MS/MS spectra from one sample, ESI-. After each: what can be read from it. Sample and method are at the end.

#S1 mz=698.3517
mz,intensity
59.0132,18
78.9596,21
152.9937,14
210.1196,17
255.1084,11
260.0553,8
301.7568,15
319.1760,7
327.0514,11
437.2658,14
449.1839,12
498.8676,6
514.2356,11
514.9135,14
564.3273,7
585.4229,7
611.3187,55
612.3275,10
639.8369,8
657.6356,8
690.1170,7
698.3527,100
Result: Candidate ion formulas, none certain: C31H57NO14P-, score 0.31. tR 114 s. CE 20.

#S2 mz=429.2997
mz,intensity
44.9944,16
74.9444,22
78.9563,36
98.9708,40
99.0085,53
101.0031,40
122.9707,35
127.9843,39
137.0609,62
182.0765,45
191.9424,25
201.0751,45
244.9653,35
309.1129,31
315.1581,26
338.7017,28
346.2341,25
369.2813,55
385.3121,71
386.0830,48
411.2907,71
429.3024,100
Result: Mass differences fit H2O to 411.2907, CO2 to 385.3121, C2H4O2 to 369.2813. tR 129 s. CE 20.

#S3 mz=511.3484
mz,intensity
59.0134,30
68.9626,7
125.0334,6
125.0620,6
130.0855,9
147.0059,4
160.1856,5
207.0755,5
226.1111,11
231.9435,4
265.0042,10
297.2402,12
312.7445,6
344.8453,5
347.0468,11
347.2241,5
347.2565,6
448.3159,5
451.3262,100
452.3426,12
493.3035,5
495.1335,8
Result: Mass differences fit C2H4O2 to 451.3262. tR 106 s. CE 20.

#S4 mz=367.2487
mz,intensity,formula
45.9104,7,
78.9594,4,
87.0082,100,C3H3O3-
101.0245,9,C4H5O3-
202.9413,5,
203.9822,5,
206.1815,4,
206.7607,8,
232.1073,14,
269.2101,4,
281.2487,10,C18H33O2- loss of C3H2O3
307.2045,7,
309.2391,3,
329.7905,14,
342.1851,3,
349.6760,2,
Result: Ion formula probably C21H35O5-. Estimated probability 0.60. tR 93 s. CE 20.

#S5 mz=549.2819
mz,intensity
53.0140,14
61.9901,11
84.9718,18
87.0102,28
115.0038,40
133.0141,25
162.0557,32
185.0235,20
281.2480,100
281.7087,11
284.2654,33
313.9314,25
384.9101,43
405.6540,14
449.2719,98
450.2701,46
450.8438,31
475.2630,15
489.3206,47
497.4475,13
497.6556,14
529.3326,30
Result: No annotation. tR 103 s. CE 20.

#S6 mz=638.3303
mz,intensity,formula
52.0055,19,
78.9564,11,
131.0333,12,C5H7O4-
152.9937,33,C3H6O5P-
160.9254,11,
175.0055,9,
179.8046,12,
325.1810,9,
437.2679,29,
480.2171,15,C17H39NO12P-
482.0982,10,
513.7479,14,
519.7783,11,
538.3143,17,C25H49NO9P-
551.2960,100,C26H48O10P- loss of C3H5NO2
552.3144,10,
554.8489,14,
578.1741,10,
606.3054,11,C28H49NO11P- loss of CH4O
615.7365,9,
620.3193,11,C29H51NO11P- loss of H2O
638.3289,78,C29H53NO12P- (precursor)
Result: Ion formula probably C29H53NO12P-. Estimated probability 0.57. tR 131 s. CE 20.

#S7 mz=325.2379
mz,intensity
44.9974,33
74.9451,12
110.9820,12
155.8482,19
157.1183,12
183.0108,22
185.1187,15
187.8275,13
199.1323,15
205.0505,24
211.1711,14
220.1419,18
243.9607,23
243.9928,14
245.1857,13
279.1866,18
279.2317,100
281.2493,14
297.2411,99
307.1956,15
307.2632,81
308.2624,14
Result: Ion formula probably C19H33O4-. The spectrum may be mixed. tR 101 s. CE 20.

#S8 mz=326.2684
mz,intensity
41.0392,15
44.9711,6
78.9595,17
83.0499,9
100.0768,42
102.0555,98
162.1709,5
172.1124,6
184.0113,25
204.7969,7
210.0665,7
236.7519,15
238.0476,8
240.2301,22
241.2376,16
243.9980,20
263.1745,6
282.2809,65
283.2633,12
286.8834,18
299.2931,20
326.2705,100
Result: Mass differences fit HNCO to 283.2633, CO2 to 282.2809. Candidate ion formulas, none certain: C19H36NO3-, score 0.48. tR 114 s. CE 20.

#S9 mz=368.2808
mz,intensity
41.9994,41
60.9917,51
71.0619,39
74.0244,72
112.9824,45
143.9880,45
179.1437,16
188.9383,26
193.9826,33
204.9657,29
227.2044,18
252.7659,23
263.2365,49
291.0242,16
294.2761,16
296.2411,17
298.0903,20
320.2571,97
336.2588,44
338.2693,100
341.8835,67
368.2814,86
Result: Likely the lipid FA 18:1 amide of serine (C21H39NO4, [M-H]-). tR 129 s. CE 20.

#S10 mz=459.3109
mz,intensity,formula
59.0131,17,C2H3O2-
75.0083,7,C2H3O3-
96.9613,12,
115.0046,14,C4H3O4-
123.0442,6,C7H7O2-
135.0453,6,C8H7O2-
289.8997,6,
303.9700,9,
315.2653,2,
327.2650,6,C23H35O-
337.8922,13,
339.2029,4,
351.1273,4,
355.2944,4,
383.2964,100,C26H39O2- loss of C2H4O3
384.2554,5,
384.3007,6,
453.2013,6,
459.3096,55,C28H43O5- (precursor)
Result: Ion formula probably C28H43O5-. Estimated probability 0.68. tR 109 s. CE 20.

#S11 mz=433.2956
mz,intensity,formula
59.0132,28,C2H3O2-
119.0453,4,
151.0229,12,
152.1739,4,
154.0031,8,
167.2010,3,
198.2301,9,
210.0413,6,
229.9779,11,
236.0253,5,
261.2219,7,C18H29O-
267.1865,3,
277.2139,10,C18H29O2-
316.8569,11,
329.2794,5,
334.8964,7,
339.9455,4,
389.2503,11,
389.3057,100,C25H41O3- loss of CO2
390.3075,22,
399.9153,8,
426.1850,10,
Result: Ion formula probably C26H41O5-. Estimated probability 0.58. tR 87 s. CE 20.
Possible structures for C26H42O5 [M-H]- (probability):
5-octadecoxybenzene-1,3-dicarboxylic acid, CCCCCCCCCCCCCCCCCCOc1cc(C(=O)O)cc(C(=O)O)c1, p=0.20
CC(CCC(C(=O)O)C(=O)O)C1CCC2C3CCC4CC(O)CCC4(C)C3CCC12C, p=0.16
C=CCCC=CC=CCCCCCCCCC1CCC(C2CCC(CC(=O)O)OO2)O1, p=0.08
not listed, p=0.56

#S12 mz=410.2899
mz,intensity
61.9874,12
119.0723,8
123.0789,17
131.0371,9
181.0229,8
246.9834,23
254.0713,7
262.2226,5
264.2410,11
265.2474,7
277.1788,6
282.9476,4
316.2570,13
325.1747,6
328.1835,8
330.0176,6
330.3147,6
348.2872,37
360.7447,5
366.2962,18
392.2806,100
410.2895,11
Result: Mass differences fit H2O to 392.2806, CO2 to 366.2962. tR 106 s. CE 20.

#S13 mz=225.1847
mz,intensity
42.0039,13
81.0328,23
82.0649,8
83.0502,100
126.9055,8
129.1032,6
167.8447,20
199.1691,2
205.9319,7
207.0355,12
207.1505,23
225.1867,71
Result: Candidate ion formulas, none certain: C14H25O2-, score 0.32. The spectrum may be mixed. tR 98 s. CE 20.

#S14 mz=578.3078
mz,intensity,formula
85.0059,7,H6O3P-
108.9808,5,
115.0394,6,C5H7O3-
117.0190,12,C4H5O4-
152.9938,7,C3H6O5P-
154.0367,4,
185.9561,5,
202.9689,4,
221.1174,5,C13H17O3-
281.2469,42,C18H33O2-
282.2480,5,
297.2402,4,
315.3872,6,
319.0467,11,
331.9587,11,
339.0378,7,
440.3920,5,
476.8488,5,
478.2944,100,C23H45NO7P-
479.3009,14,C27H43O7- loss of H6NO3P
517.8983,5,
578.3041,7,C27H49NO10P- (precursor)
Result: A weak lead: PE 22:2;O2, C27H50NO10P, [M-H]-. Estimated probability 0.63. tR 127 s. CE 20.

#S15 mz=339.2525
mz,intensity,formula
59.0131,32,C2H3O2-
64.9704,31,
77.0474,10,
87.0084,28,C3H3O3-
111.0807,18,C7H11O-
126.8311,9,
130.1053,19,
151.0742,12,
154.0100,25,
206.0385,28,
224.1758,15,
246.1166,8,
275.2378,18,C19H31O- loss of CH2O2 + H2O
278.2559,30,
279.2307,45,C18H31O2- loss of C2H4O2
295.2647,100,C19H35O2- loss of CO2
297.2401,19,C18H33O3- loss of C2H2O
299.7917,9,
312.8842,12,
317.8051,13,
321.2448,13,C20H33O3- loss of H2O
339.2553,42,C20H35O4- (precursor)
Result: Ion formula probably C20H35O4-. Estimated probability 0.58. tR 115 s. CE 20.

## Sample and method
Study organism: Mesocricetus auratus
Instrument: Agilent 6545 QTOF
Sample: material: Brain; chromatography: Reversed phase; Agilent InfinityLab Poroshell 120 EC-C18 (100 x 3mm,2.7um)
Data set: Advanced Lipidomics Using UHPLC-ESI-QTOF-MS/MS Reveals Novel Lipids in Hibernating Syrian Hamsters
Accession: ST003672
